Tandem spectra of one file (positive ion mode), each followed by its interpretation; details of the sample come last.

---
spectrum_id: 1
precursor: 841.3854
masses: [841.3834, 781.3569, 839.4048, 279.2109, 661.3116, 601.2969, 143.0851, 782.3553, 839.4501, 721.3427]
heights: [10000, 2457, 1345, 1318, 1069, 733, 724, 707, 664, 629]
assignment: ["C39H62NaO18+ precursor", "C37H58NaO16+", null, "C21H27+", null, "C31H46NaO10+", "C11H11+", null, null, "C37H53O14+"]
ID: Ion formula probably C39H62NaO18+. Another ion of the same compound would help confirm this. RT = 359 s

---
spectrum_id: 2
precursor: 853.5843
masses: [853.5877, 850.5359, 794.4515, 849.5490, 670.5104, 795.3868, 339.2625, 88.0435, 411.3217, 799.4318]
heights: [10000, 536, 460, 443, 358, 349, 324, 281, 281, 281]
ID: Ion formula probably C42H86NaO15+. Another ion of the same compound would help confirm this. RT = 366 s

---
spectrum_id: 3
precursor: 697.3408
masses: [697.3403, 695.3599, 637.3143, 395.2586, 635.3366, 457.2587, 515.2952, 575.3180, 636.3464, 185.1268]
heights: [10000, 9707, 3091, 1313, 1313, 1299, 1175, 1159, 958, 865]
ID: Ion formula probably C33H54NaO14+. A better scan would help confirm this. RT = 360 s

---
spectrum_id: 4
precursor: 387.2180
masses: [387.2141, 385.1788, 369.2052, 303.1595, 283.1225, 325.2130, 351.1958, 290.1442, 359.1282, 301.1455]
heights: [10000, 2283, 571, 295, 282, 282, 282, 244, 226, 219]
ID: Mass differences fit H2O to 369.2052, 2 H2O to 351.1958. RT = 362 s

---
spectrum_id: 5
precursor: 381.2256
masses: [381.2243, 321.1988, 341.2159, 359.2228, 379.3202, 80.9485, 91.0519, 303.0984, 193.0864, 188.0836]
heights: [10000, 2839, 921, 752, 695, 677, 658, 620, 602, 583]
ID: Ion formula probably C19H34NaO6+. A better scan would help confirm this. RT = 365 s

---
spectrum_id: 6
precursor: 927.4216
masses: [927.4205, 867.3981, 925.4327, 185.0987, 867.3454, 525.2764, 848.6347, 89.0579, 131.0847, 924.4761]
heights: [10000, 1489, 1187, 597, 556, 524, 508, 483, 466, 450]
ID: Ion formula probably C43H68NaO20+. A better scan would help confirm this. RT = 365 s

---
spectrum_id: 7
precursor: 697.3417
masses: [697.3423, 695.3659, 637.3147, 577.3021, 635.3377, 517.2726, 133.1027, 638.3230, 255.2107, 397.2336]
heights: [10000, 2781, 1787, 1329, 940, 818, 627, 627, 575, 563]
assignment: ["C33H54NaO14+ precursor", null, "C31H50NaO12+", null, "C32H52NaO11+", "C27H42NaO8+", null, "C31H51NaO12+•", "C19H27+", "C23H34NaO4+"]
ID: Ion formula probably C33H54NaO14+. A better scan would help confirm this. RT = 362 s

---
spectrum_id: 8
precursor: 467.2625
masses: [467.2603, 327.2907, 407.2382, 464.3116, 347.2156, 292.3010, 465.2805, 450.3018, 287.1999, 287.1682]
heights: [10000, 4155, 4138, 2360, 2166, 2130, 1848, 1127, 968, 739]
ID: Ion formula probably C23H40NaO8+. A better scan would help confirm this. RT = 366 s

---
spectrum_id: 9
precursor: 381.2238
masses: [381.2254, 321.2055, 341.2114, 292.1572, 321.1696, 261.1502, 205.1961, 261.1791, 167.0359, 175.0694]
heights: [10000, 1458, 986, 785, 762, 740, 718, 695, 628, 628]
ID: Ion formula probably C19H34NaO6+. A better scan would help confirm this. RT = 364 s

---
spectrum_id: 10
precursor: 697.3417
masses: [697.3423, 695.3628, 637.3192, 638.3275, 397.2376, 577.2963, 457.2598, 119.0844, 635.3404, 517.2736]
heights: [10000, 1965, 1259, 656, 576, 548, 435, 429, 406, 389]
assignment: ["C33H54NaO14+ precursor", null, null, null, null, null, "C20H41O11+", "C9H11+", "C32H52NaO11+", "C27H42NaO8+"]
ID: Ion formula probably C33H54NaO14+. A better scan would help confirm this. RT = 363 s

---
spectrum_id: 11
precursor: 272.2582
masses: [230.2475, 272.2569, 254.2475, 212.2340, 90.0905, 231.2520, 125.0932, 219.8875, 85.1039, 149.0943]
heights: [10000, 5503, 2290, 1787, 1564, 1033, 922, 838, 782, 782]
assignment: ["C14H32NO+", "C16H34NO2+ precursor", "C16H32NO+", null, "C4H12NO+", null, null, null, null, null]
ID: Ion formula C16H34NO2+; adduct and structure open. A better scan would help confirm this. RT = 360 s.
Chance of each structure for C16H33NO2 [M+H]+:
0.11 N-dodecyl-N-(2-hydroxyethyl)acetamide, CCCCCCCCCCCCN(CCO)C(C)=O
0.89 other

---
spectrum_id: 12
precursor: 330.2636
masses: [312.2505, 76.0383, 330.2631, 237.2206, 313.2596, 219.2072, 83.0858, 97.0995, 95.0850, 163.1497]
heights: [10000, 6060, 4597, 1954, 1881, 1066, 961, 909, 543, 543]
assignment: ["C18H34NO3+", "C2H6NO2+", "C18H36NO4+ precursor", "C16H29O+", null, null, "C6H11+", null, "C7H11+", null]
ID: Likely 3-hydroxyhexadecanoyl glycine, CCCCCCCCCCCCCC(O)CC(=O)NCC(=O)O or a close isomer (C18H35NO4, [M+H]+). Class: Carboxylic acids and derivatives. RT = 361 s.
Chance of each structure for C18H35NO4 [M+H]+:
0.78 3-hydroxyhexadecanoyl glycine, CCCCCCCCCCCCCC(O)CC(=O)NCC(=O)O
0.22 other

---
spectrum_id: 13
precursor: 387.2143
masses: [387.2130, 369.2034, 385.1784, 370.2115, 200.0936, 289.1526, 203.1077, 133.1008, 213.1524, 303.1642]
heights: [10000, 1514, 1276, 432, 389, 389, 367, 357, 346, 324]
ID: Ion formula C21H32NaO5+; adduct and structure open. Another ion of the same compound would help confirm this. RT = 356 s

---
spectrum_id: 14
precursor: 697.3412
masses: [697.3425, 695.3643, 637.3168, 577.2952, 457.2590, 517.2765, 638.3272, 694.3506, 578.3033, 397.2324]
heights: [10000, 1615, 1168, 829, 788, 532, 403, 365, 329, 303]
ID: Mass differences fit C2H4O2 to 637.3168, C6H12O6 to 517.2765. RT = 364 s

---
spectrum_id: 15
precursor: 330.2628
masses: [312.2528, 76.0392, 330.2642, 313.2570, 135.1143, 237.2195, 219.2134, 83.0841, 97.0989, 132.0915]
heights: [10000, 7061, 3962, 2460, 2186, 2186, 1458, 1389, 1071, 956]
assignment: ["C18H34NO3+", "C2H6NO2+", "C18H36NO4+ precursor", null, null, "C16H29O+", null, null, null, null]
ID: Ion C18H36NO4+, likely [M+H]+ of C18H35NO4; structure open. A better scan would help confirm this. RT = 360 s

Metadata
Species: Homo sapiens
Mass spectrometer: maXis impact HD
Preparation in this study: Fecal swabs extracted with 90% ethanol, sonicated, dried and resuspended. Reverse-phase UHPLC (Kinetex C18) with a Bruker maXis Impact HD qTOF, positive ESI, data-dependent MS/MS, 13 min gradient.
Material: stool (fecal swab)
Method: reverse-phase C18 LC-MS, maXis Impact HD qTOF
Extract: 90% ethanol-water
Study: American Gut Phase 1 - Metabolomics
Accession: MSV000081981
